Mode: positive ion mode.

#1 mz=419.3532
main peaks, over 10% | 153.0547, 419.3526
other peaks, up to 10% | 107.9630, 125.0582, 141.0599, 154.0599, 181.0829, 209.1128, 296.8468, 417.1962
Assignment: Likely formula C27H46O3 ([M+H]+, ion C27H47O3+). A better scan would help confirm this. Retention time: 748 s.
Annotated peaks: m/z 153.0547 C8H9O3+; m/z 419.3526 C27H47O3+ (precursor)

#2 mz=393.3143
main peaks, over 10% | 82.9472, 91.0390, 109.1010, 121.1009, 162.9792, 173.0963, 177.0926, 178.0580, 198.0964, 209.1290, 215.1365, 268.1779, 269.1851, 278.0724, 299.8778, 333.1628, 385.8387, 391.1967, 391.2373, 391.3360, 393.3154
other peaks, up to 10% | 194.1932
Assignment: Best ion formula, uncertain: C28H41O+. A better scan would help confirm this. Much of the strong signal is not assigned to this ion. Retention time: 749 s.

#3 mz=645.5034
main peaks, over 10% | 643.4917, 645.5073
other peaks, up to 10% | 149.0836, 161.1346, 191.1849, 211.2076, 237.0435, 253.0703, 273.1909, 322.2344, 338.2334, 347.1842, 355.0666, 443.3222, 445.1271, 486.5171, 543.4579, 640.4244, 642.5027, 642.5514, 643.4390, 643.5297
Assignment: Best ion formula, uncertain: C40H69O6+. A better scan would help confirm this. Retention time: 755 s.

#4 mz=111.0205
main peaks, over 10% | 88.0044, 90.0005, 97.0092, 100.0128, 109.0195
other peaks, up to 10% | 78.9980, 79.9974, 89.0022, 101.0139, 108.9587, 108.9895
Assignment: Best ion formula, uncertain: C2H8O3P+. A better scan would help confirm this. Much of the strong signal is not assigned to this ion. Retention time: 758 s.

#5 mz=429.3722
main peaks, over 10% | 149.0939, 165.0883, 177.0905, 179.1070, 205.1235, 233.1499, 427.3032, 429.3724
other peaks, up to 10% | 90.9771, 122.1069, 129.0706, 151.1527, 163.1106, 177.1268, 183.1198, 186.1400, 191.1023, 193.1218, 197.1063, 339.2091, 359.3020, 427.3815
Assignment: Best ion formula, uncertain: C29H49O2+. Retention time: 762 s.

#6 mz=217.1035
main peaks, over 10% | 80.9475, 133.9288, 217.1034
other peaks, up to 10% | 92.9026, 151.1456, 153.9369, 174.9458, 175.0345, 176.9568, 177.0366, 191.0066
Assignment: Likely inorganic or metal-containing ion. A better scan would help confirm this. Retention time: 765 s.

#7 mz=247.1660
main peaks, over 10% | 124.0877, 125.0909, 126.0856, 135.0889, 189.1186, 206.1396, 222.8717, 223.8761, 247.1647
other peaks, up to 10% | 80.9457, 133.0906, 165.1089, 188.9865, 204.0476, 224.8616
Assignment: Ion formula C12H19N6+; adduct and structure open. A better scan would help confirm this. Retention time: 765 s.

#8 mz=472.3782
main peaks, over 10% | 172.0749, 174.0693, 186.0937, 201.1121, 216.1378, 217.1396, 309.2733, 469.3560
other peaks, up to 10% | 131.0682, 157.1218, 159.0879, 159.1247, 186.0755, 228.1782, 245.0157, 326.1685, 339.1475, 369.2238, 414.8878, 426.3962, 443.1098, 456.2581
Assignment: Best ion formula, uncertain: C30H50NO3+. Retention time: 765 s.

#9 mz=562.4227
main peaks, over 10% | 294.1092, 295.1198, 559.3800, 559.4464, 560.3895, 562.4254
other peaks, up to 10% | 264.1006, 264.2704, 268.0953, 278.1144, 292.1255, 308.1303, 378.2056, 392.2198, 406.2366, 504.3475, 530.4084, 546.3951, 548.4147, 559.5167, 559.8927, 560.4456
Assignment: Best ion formula, uncertain: C30H61NO6P+. Retention time: 767 s.

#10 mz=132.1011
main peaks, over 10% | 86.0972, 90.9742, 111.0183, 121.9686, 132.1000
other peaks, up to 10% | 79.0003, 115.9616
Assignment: Small ions: 86.0972 C5H12N+. No confident formula. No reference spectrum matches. Retention time: 768 s.

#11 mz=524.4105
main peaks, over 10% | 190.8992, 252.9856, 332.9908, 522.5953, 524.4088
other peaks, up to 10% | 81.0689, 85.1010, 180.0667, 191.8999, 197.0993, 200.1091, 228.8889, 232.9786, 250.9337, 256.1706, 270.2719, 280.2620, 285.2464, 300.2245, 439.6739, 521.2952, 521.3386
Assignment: Best ion formula, uncertain: C27H59NO6P+. A better scan would help confirm this. Retention time: 770 s.

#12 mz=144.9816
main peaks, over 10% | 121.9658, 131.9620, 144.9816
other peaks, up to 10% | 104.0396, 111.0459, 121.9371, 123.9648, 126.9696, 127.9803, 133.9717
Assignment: Likely inorganic or metal-containing ion. Retention time: 771 s.

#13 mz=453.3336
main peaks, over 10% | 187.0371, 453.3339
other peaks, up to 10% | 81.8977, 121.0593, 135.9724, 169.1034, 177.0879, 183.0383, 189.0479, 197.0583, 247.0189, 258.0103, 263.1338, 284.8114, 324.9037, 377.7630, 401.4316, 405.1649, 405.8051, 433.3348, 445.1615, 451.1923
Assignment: Best ion formula, uncertain: C30H45O3+. A better scan would help confirm this. Retention time: 773 s.

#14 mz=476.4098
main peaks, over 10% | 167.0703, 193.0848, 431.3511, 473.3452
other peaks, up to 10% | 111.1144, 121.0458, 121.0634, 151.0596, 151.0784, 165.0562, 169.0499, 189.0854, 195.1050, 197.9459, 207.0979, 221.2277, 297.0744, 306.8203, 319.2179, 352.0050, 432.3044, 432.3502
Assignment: Best ion formula, uncertain: C30H54NO3+. Retention time: 775 s.
Annotated peaks: m/z 121.0634 C8H9O+; m/z 167.0703 C9H11O3+; m/z 193.0848 C11H13O3+; m/z 431.3511 C28H47O3+ loss of C2H7N

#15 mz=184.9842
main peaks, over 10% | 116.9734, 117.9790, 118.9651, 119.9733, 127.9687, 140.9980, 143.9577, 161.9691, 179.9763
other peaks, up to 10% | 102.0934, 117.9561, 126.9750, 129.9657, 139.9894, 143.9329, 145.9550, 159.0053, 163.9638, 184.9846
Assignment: Likely inorganic or metal-containing ion. Retention time: 776 s.

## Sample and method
Organism or sample type: Mus musculus
Mass spectrometer: maXis
Preparation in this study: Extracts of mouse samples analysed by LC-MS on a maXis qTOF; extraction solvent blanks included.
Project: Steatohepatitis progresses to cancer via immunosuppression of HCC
